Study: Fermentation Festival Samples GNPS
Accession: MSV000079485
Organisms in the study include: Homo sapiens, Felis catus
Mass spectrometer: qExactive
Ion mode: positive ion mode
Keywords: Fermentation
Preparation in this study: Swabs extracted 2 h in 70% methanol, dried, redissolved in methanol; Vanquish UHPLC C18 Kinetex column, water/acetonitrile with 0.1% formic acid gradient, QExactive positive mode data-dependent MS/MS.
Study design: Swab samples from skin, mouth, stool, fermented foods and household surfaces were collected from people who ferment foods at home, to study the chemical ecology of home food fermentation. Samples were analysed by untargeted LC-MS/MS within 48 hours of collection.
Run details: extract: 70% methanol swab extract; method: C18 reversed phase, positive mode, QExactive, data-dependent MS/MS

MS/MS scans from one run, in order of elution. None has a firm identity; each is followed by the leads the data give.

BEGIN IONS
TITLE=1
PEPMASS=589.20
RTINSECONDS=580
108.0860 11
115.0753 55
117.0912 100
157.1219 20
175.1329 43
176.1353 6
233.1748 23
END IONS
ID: Fragments with one fitting formula: 157.1219 C9H17O2+, 117.0912 C6H13O2+, 115.0753 C6H11O2+.

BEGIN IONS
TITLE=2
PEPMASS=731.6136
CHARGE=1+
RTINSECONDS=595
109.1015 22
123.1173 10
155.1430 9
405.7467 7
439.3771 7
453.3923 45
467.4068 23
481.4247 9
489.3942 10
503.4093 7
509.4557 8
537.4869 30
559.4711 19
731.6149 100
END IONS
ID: Fragments with one fitting formula: 155.1430 C10H19O+, 123.1173 C9H15+, 109.1015 C8H13+.

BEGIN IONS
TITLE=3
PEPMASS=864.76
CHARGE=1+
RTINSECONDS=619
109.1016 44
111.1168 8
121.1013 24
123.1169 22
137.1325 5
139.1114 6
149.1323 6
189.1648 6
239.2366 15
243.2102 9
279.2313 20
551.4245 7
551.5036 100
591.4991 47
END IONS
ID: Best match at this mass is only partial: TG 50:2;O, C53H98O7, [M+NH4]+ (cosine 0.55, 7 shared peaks). Fragments with one fitting formula: 149.1323 C11H17+, 139.1114 C9H15O+, 137.1325 C10H17+, 123.1169 C9H15+, 111.1168 C8H15+, 109.1016 C8H13+.

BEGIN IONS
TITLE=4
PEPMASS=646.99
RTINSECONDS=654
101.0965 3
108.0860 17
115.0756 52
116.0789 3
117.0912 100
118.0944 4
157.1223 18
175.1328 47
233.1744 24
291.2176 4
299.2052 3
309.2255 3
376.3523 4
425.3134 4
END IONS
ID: Fragments with one fitting formula: 157.1223 C9H17O2+, 117.0912 C6H13O2+, 115.0756 C6H11O2+.

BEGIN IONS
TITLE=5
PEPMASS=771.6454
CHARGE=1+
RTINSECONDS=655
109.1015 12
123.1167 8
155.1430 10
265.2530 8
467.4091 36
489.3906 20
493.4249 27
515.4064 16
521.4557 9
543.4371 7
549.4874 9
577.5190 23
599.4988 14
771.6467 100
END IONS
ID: Fragments with one fitting formula: 155.1430 C10H19O+, 123.1167 C9H15+, 109.1015 C8H13+.

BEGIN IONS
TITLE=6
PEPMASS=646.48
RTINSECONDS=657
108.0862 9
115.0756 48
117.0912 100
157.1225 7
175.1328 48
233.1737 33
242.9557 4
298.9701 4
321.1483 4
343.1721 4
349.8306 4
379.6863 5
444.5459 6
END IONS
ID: Fragments with one fitting formula: 157.1225 C9H17O2+, 117.0912 C6H13O2+, 115.0756 C6H11O2+.

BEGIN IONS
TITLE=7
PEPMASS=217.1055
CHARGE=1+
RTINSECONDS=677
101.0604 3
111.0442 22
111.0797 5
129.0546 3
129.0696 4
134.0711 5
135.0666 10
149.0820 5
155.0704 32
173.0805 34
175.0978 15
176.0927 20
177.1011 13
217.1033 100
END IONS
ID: Fragments with one fitting formula: 155.0704 C8H11O3+, 149.0820 C7H9N4+, 135.0666 C6H7N4+, 134.0711 C7H8N3+, 129.0696 C10H9+, 129.0546 C6H9O3+, 111.0442 C6H7O2+.

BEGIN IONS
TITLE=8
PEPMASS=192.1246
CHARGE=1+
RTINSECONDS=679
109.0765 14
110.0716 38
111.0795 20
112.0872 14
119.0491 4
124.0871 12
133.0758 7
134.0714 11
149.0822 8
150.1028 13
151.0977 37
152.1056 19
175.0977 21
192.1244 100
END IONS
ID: Fragments with one fitting formula: 151.0977 C7H11N4+, 150.1028 C8H12N3+, 149.0822 C7H9N4+, 134.0714 C7H8N3+, 133.0758 C8H9N2+, 124.0871 C6H10N3+, 112.0872 C5H10N3+, 109.0765 C6H9N2+.

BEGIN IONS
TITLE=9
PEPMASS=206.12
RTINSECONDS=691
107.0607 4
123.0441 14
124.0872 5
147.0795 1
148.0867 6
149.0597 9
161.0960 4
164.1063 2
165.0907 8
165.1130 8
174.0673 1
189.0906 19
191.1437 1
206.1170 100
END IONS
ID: No annotation.

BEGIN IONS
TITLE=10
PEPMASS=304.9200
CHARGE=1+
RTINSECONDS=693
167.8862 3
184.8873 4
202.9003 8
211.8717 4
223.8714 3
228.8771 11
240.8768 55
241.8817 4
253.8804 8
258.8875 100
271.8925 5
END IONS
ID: Reads as inorganic or metal-containing ion. Estimated probability 0.80.

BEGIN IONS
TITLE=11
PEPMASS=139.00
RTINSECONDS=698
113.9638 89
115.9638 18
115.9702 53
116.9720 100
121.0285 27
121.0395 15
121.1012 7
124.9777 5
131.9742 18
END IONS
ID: Reads as inorganic or metal-containing ion. Estimated probability 0.80.
